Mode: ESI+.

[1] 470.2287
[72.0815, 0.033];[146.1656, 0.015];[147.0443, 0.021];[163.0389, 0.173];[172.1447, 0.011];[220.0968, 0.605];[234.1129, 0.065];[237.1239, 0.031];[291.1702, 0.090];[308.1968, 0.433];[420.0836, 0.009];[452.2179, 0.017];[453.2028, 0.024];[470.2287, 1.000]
[M+H]+ of C25H31N3O6; a weak lead is NCCCN(CCCCNC(=O)C=Cc1ccc(O)c(O)c1)C(=O)C=Cc1ccc(O)c(O)c1 or something close to it. Observed at 212 s.
Annotated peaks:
72.0815 C4H10N+
163.0389 C9H7O3+
220.0968 C12H14NO3+
234.1129 C13H16NO3+
237.1239 C12H17N2O3+
291.1702 C16H23N2O3+
308.1968 C16H26N3O3+
470.2287 C25H32N3O6+ (precursor)
Chance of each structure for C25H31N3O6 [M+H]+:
Di-caffeoyl-spermidine, O=C(C=Cc1ccc(O)c(O)c1)NCCCCNCCCNC(=O)C=Cc1ccc(O)c(O)c1, p=0.30
NCCCCN(CCCNC(=O)C=Cc1ccc(O)c(O)c1)C(=O)C=Cc1ccc(O)c(O)c1, p=0.11
NCCCN(CCCCNC(=O)C=Cc1ccc(O)c(O)c1)C(=O)C=Cc1ccc(O)c(O)c1, p=0.06
none of these, p=0.53

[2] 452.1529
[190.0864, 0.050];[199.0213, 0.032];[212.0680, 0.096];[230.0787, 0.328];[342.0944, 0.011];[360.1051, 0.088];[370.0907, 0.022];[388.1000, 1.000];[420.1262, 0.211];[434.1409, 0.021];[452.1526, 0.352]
Ranked ion formulas (unconfirmed): C19H27NNaO10+ 0.79. If right, neutral C19H27NO10, [M+Na]+. If C19H27NNaO10+: main product ions: 420.1262 C18H23NNaO9+, 360.1051 C16H19NNaO7+, 230.0787 C11H13NNaO3+, 212.0680 C11H11NNaO2+, 190.0864 C11H12NO2+. Precursor loses CH4O to 420.1262. Observed at 216 s.

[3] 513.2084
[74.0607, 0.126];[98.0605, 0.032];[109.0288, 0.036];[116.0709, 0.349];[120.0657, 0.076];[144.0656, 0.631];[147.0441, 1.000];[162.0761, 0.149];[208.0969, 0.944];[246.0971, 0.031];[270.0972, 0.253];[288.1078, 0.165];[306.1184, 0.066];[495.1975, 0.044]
Ranked ion formulas (unconfirmed): C23H33N2O11+ 0.83. If right, neutral C23H32N2O11, [M+H]+. If C23H33N2O11+: main product ions: 495.1975 C23H31N2O10+, 306.1184 C12H20NO8+, 288.1078 C12H18NO7+, 270.0972 C12H16NO6+, 208.0969 C11H14NO3+, 162.0761 C6H12NO4+, 147.0441 C9H7O2+, 144.0656 C6H10NO3+, 120.0657 C4H10NO3+, 116.0709 C5H10NO2+, 74.0607 C3H8NO+. Observed at 221 s.

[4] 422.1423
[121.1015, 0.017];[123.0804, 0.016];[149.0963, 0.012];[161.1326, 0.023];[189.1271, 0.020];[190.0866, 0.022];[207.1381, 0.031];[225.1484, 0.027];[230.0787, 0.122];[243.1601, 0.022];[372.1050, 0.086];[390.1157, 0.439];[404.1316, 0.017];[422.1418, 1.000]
C18H25NNaO9+; most likely C18H25NO9 as [M+Na]+. No structure assigned. Observed at 222 s.
Annotated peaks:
161.1326 C12H17+
189.1271 C13H17O+
190.0866 C11H12NO2+
207.1381 C13H19O2+
225.1484 C13H21O3+
230.0787 C11H13NNaO3+
243.1601 C13H23O4+
390.1157 C17H21NNaO8+ (loss of CH4O)
422.1418 C18H25NNaO9+ (precursor)

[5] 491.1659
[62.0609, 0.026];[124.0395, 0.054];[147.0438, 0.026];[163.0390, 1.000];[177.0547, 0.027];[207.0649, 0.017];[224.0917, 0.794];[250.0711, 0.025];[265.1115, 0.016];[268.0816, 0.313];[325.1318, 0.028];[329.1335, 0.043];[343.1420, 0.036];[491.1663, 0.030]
Ion formula probably C23H27N2O10+. Another ion of the same compound would help confirm this. Observed at 227 s.
Annotated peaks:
124.0395 C6H6NO2+
163.0390 C9H7O3+
224.0917 C11H14NO4+
268.0816 C12H14NO6+
329.1335 C14H21N2O7+
491.1663 C23H27N2O10+ (precursor)

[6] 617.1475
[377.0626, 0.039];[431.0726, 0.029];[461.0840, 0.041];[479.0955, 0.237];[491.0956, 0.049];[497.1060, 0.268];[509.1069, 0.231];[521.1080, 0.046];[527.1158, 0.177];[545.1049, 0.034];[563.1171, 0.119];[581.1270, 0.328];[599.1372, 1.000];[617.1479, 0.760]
[M+Na]+ of C27H30O15, probably Vicenin 2, O=c1cc(-c2ccc(O)cc2)oc2c(C3OC(CO)C(O)C(O)C3O)c(O)c(C3OC(CO)C(O)C(O)C3O)c(O)c12. Observed at 229 s.
Annotated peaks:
479.0955 C23H20NaO10+
497.1060 C23H22NaO11+
527.1158 C24H24NaO12+ (loss of C3H6O3)
599.1372 C27H28NaO14+ (loss of H2O)
617.1479 C27H30NaO15+ (precursor)
Chance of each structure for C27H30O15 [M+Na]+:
Vicenin 2, O=c1cc(-c2ccc(O)cc2)oc2c(C3OC(CO)C(O)C(O)C3O)c(O)c(C3OC(CO)C(O)C(O)C3O)c(O)c12, p=0.83
O=c1c(-c2ccc(O)cc2)coc2c(C3OC(CO)C(O)C(O)C3O)c(O)c(C3OC(CO)C(O)C(O)C3O)c(O)c12, p=0.04
none of these, p=0.13

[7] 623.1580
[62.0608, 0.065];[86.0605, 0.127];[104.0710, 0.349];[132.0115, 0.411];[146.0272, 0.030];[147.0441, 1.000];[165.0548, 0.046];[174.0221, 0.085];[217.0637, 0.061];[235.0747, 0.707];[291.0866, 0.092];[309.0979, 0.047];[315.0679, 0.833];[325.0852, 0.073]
Ion formula probably C26H32NaO16+. This scan alone may not settle the call. Observed at 233 s.
Annotated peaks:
147.0441 C9H7O2+
165.0548 C9H9O3+
235.0747 C16H11O2+
291.0866 C15H15O6+
309.0979 C15H17O7+
315.0679 C11H16NaO9+

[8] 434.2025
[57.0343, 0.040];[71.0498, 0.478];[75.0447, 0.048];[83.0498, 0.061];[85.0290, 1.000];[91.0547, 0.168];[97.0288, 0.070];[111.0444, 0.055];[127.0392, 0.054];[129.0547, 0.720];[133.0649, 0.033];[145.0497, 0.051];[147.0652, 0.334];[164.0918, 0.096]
[M+NH4]+ of C19H28O10; a weak lead is CC1OC(OC2C(OCc3ccccc3)OC(CO)C(O)C2O)C(O)C(O)C1O or something close to it. Observed at 234 s.
Annotated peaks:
57.0343 C3H5O+
71.0498 C4H7O+
75.0447 C3H7O2+
83.0498 C5H7O+
85.0290 C4H5O2+
91.0547 C7H7+
97.0288 C5H5O2+
111.0444 C6H7O2+
127.0392 C6H7O3+
129.0547 C6H9O3+
145.0497 C6H9O4+
147.0652 C6H11O4+
164.0918 C6H14NO4+
Chance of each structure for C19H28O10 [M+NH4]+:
hydrangeifolin I, CC1OC(OCC2OC(OCc3ccccc3)C(O)C(O)C2O)C(O)C(O)C1O, p=0.15
CC1OC(OC2C(OCc3ccccc3)OC(CO)C(O)C2O)C(O)C(O)C1O, p=0.12
none of these, p=0.73

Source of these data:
Organism: Pachystachys lutea
MS platform: Orbitrap Fusion
Material: leaf
Setting: botanical garden, adult live plants
Project: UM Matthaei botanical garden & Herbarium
